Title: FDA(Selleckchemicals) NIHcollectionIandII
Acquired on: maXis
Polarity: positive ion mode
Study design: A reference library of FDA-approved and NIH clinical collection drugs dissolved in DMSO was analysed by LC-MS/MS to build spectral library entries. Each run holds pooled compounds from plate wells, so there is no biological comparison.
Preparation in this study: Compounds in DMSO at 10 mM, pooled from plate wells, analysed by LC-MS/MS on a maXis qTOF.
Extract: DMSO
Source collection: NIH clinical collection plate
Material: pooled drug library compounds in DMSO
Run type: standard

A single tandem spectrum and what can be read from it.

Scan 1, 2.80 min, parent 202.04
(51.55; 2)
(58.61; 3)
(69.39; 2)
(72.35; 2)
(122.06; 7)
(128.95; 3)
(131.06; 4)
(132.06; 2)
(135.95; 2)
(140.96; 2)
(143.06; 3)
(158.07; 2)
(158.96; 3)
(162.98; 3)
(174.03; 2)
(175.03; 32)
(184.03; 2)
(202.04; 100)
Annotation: Tentative composition C10H8N3S+. The call may need more than this one scan. Estimated probability 0.65.
Candidates, with the chance of each: Thiabendazole, c1ccc2[nH]c(-c3cscn3)nc2c1 as [M+H]+: 44%; 4-(3H-benzimidazol-1-ium-1-yl)-1,3-thiazole, c1ccc2c(c1)[nH]c[n+]2-c1cscn1 as [M+H]+: 4%; not listed: 52%
